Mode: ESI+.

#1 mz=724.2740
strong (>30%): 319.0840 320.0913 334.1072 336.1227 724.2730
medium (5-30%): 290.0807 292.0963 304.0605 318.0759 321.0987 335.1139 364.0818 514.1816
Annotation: Tentative formulas, best first: C41H42NO11+ (score 0.33, explains 98%); C39H43NNaO11+ (score 0.17, explains 100%). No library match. Energy setting: 27.5.

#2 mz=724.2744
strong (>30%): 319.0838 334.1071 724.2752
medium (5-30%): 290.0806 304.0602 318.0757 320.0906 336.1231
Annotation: Tentative formulas, best first: C41H42NO11+ (score 0.44, explains 100%). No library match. Energy setting: 27.5.

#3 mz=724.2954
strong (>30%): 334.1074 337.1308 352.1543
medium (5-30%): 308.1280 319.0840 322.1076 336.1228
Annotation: Tentative formulas, best first: C38H46NO13+ (score 0.43, explains 96%). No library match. Energy setting: 27.5.

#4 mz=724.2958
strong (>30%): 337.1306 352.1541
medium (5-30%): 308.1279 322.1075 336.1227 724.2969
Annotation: Tentative formulas, best first: C38H46NO13+ (score 0.50, explains 100%). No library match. Energy setting: 27.5.

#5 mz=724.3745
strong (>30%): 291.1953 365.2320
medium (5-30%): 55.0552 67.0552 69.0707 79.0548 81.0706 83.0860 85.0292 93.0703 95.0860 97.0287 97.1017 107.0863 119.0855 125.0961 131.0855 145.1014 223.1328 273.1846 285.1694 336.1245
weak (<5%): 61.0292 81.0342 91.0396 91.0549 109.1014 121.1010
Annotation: C33H58NO16+; most likely C33H54O16 as [M+NH4]+. No structure assigned. Energy setting: 27.5.
Peak formulas, by exact mass: m/z 55.0552 C4H7+; m/z 61.0292 C2H5O2+; m/z 67.0552 C5H7+; m/z 69.0707 C5H9+; m/z 79.0548 C6H7+; m/z 81.0342 C5H5O+; m/z 81.0706 C6H9+; m/z 83.0860 C6H11+; m/z 85.0292 C4H5O2+; m/z 91.0396 C3H7O3+; m/z 91.0549 C7H7+; m/z 93.0703 C7H9+; m/z 95.0860 C7H11+; m/z 97.0287 C5H5O2+; m/z 97.1017 C7H13+; m/z 107.0863 C8H11+; m/z 109.1014 C8H13+; m/z 119.0855 C9H11+; m/z 121.1010 C9H13+; m/z 125.0961 C8H13O+; m/z 131.0855 C10H11+; m/z 145.1014 C11H13+; m/z 223.1328 C13H19O3+; m/z 273.1846 C18H25O2+; m/z 285.1694 C15H25O5+; m/z 291.1953 C18H27O3+; m/z 336.1245 C20H18NO4+; m/z 365.2320 C21H33O5+

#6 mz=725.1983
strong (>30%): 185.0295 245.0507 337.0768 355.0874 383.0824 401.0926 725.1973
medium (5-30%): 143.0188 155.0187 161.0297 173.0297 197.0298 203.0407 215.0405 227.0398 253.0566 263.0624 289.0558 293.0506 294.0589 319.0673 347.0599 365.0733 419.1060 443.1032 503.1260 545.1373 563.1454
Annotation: Precursor loses C6H10O5 to 563.1454, C6H12O6 to 545.1373, C12H20O10 to 401.0926. Tentative formulas, best first: C38H33N2O13+ (score 0.13, explains 93%). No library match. Energy setting: 27.5.

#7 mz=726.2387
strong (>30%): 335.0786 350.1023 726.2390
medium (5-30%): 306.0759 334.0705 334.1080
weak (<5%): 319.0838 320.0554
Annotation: Tentative formulas, best first: C36H40NO15+ (score 0.56, explains 97%). Under C36H40NO15+: main product ions: 350.1023 C20H16NO5+, 334.1080 C20H16NO4+, 334.0705 C19H12NO5+, 320.0554 C18H10NO5+, 306.0759 C18H12NO4+. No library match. Energy setting: 27.5.

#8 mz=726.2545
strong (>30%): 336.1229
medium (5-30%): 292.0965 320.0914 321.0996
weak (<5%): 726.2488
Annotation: Tentative formulas, best first: C40H40NO12+ (score 0.55, explains 100%). The first would be C40H39NO12 as [M+H]+. Under C40H40NO12+: main product ions: 336.1229 C20H18NO4+, 320.0914 C19H14NO4+, 292.0965 C18H14NO3+. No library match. Energy setting: 27.5.

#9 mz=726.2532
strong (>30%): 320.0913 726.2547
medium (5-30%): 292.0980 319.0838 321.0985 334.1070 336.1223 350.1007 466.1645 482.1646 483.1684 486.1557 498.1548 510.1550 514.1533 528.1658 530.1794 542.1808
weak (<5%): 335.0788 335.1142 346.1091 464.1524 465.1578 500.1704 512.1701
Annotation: Tentative formulas, best first: C26H45N3NaO19+ (score 0.25, explains 100%); C40H40NO12+ (score 0.16, explains 96%). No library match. Energy setting: 27.5.

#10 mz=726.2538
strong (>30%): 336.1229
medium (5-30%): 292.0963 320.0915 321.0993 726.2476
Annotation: Tentative formulas, best first: C40H40NO12+ (score 0.53, explains 100%). The first would be C40H39NO12 as [M+H]+. Under C40H40NO12+: fragments: 336.1229 C20H18NO4+, 320.0915 C19H14NO4+, 292.0963 C18H14NO3+. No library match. Energy setting: 27.5.

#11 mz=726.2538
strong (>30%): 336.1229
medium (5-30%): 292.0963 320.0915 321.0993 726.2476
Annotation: Tentative formulas, best first: C40H40NO12+ (score 0.53, explains 100%). The first would be C40H39NO12 as [M+H]+. Under C40H40NO12+: fragments: 336.1229 C20H18NO4+, 320.0915 C19H14NO4+, 292.0963 C18H14NO3+. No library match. Energy setting: 27.5.

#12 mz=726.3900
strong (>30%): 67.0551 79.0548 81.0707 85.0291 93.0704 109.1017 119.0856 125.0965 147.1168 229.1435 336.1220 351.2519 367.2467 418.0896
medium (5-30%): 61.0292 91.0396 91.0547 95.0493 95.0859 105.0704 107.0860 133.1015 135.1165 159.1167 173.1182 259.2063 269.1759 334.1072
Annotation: Tentative formulas, best first: C33H60NO16+ (score 0.74, explains 83%). The first would be C33H56O16 as [M+NH4]+. Under C33H60NO16+: fragment formulas: 367.2467 C21H35O5+, 351.2519 C21H35O4+, 336.1220 C20H18NO4+, 334.1072 C20H16NO4+, 269.1759 C15H25O4+, 259.2063 C18H27O+, 229.1435 C12H21O4+, 173.1182 C9H17O3+, 159.1167 C12H15+, 147.1168 C11H15+, 135.1165 C10H15+, 133.1015 C10H13+, 125.0965 C8H13O+, 119.0856 C9H11+, 109.1017 C8H13+, 107.0860 C8H11+, 105.0704 C8H9+, 95.0859 C7H11+, 95.0493 C6H7O+, 93.0704 C7H9+, 91.0547 C7H7+, 91.0396 C3H7O3+, 85.0291 C4H5O2+, 81.0707 C6H9+, 79.0548 C6H7+, 67.0551 C5H7+, 61.0292 C2H5O2+. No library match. Energy setting: 27.5.

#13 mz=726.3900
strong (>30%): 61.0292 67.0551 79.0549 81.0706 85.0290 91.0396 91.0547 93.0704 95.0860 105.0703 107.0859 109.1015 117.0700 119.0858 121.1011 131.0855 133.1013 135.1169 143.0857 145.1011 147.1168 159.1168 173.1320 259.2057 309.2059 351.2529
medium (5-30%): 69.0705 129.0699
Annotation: Tentative formulas, best first: C33H60NO16+ (score 0.78, explains 96%). The first would be C33H56O16 as [M+NH4]+. Under C33H60NO16+: assigned ions: 351.2529 C21H35O4+, 309.2059 C18H29O4+, 259.2057 C18H27O+, 173.1320 C13H17+, 159.1168 C12H15+, 147.1168 C11H15+, 145.1011 C11H13+, 143.0857 C11H11+, 135.1169 C10H15+, 133.1013 C10H13+, 131.0855 C10H11+, 129.0699 C10H9+, 121.1011 C9H13+, 119.0858 C9H11+, 117.0700 C9H9+, 109.1015 C8H13+, 107.0859 C8H11+, 105.0703 C8H9+, 95.0860 C7H11+, 93.0704 C7H9+, 91.0547 C7H7+, 91.0396 C3H7O3+, 85.0290 C4H5O2+, 81.0706 C6H9+, 79.0549 C6H7+, 69.0705 C5H9+, 67.0551 C5H7+, 61.0292 C2H5O2+. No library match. Energy setting: 27.5.

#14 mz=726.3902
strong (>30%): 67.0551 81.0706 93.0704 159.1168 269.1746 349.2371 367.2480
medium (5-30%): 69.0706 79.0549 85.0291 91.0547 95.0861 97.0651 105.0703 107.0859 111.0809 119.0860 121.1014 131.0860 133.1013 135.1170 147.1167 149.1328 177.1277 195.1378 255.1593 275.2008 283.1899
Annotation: Ion formula probably C33H60NO16+. Energy setting: 27.5.
Peak formulas, by exact mass: m/z 67.0551 C5H7+; m/z 69.0706 C5H9+; m/z 79.0549 C6H7+; m/z 81.0706 C6H9+; m/z 85.0291 C4H5O2+; m/z 91.0547 C7H7+; m/z 93.0704 C7H9+; m/z 95.0861 C7H11+; m/z 97.0651 C6H9O+; m/z 105.0703 C8H9+; m/z 107.0859 C8H11+; m/z 111.0809 C7H11O+; m/z 119.0860 C9H11+; m/z 121.1014 C9H13+; m/z 131.0860 C10H11+; m/z 133.1013 C10H13+; m/z 135.1170 C10H15+; m/z 147.1167 C11H15+; m/z 149.1328 C11H17+; m/z 159.1168 C12H15+; m/z 177.1277 C12H17O+; m/z 195.1378 C12H19O2+; m/z 255.1593 C14H23O4+; m/z 269.1746 C15H25O4+; m/z 275.2008 C18H27O2+; m/z 283.1899 C16H27O4+; m/z 349.2371 C21H33O4+; m/z 367.2480 C21H35O5+

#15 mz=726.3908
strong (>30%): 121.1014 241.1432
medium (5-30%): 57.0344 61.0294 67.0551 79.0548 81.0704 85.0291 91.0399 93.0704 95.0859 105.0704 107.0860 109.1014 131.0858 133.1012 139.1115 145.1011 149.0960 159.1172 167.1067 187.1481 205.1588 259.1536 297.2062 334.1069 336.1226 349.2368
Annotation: Tentative formulas, best first: C33H60NO16+ (score 0.79, explains 96%). The first would be C33H56O16 as [M+NH4]+. Under C33H60NO16+: peaks explained: 349.2368 C21H33O4+, 336.1226 C20H18NO4+, 334.1069 C20H16NO4+, 297.2062 C17H29O4+, 259.1536 C13H23O5+, 241.1432 C13H21O4+, 205.1588 C14H21O+, 187.1481 C14H19+, 167.1067 C10H15O2+, 159.1172 C12H15+, 149.0960 C10H13O+, 145.1011 C11H13+, 139.1115 C9H15O+, 133.1012 C10H13+, 131.0858 C10H11+, 121.1014 C9H13+, 109.1014 C8H13+, 107.0860 C8H11+, 105.0704 C8H9+, 95.0859 C7H11+, 93.0704 C7H9+, 91.0399 C3H7O3+, 85.0291 C4H5O2+, 81.0704 C6H9+, 79.0548 C6H7+, 67.0551 C5H7+, 61.0294 C2H5O2+, 57.0344 C3H5O+. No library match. Energy setting: 27.5.

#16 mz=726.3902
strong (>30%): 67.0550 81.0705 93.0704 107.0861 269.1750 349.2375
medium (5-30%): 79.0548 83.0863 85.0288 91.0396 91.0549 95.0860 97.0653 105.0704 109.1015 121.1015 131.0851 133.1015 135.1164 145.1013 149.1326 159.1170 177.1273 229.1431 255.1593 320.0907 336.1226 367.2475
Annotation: Ion formula probably C33H60NO16+. Energy setting: 27.5.
Peak formulas, by exact mass: m/z 67.0550 C5H7+; m/z 79.0548 C6H7+; m/z 81.0705 C6H9+; m/z 83.0863 C6H11+; m/z 85.0288 C4H5O2+; m/z 91.0396 C3H7O3+; m/z 91.0549 C7H7+; m/z 93.0704 C7H9+; m/z 95.0860 C7H11+; m/z 97.0653 C6H9O+; m/z 105.0704 C8H9+; m/z 107.0861 C8H11+; m/z 109.1015 C8H13+; m/z 121.1015 C9H13+; m/z 131.0851 C10H11+; m/z 133.1015 C10H13+; m/z 135.1164 C10H15+; m/z 145.1013 C11H13+; m/z 149.1326 C11H17+; m/z 159.1170 C12H15+; m/z 177.1273 C12H17O+; m/z 229.1431 C12H21O4+; m/z 255.1593 C14H23O4+; m/z 269.1750 C15H25O4+; m/z 320.0907 C19H14NO4+; m/z 336.1226 C20H18NO4+; m/z 349.2375 C21H33O4+; m/z 367.2475 C21H35O5+

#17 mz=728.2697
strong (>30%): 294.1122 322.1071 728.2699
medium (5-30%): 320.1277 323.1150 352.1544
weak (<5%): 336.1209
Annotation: Tentative formulas, best first: C40H42NO12+ (score 0.59, explains 94%). The first would be C40H41NO12 as [M+H]+. Under C40H42NO12+: peaks explained: 352.1544 C21H22NO4+, 322.1071 C19H16NO4+, 320.1277 C20H18NO3+, 294.1122 C18H16NO3+. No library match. Energy setting: 27.5.

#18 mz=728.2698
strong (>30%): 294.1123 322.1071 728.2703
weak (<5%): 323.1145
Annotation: Tentative formulas, best first: C40H42NO12+ (score 0.56, explains 96%); C32H46N3O14S+ (score 0.08, explains 100%). The first would be C40H41NO12 as [M+H]+. Under C40H42NO12+: main product ions: 322.1071 C19H16NO4+, 294.1123 C18H16NO3+. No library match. Energy setting: 27.5.

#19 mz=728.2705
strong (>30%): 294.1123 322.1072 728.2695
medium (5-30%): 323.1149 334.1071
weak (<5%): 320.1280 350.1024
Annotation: Tentative formulas, best first: C40H42NO12+ (score 0.58, explains 94%). The first would be C40H41NO12 as [M+H]+. Under C40H42NO12+: fragment formulas: 350.1024 C20H16NO5+, 334.1071 C20H16NO4+, 322.1072 C19H16NO4+, 320.1280 C20H18NO3+, 294.1123 C18H16NO3+. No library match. Energy setting: 27.5.

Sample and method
Species named by the depositors: Coptis chinensis
Mass spectrometer: Q Exactive
Study: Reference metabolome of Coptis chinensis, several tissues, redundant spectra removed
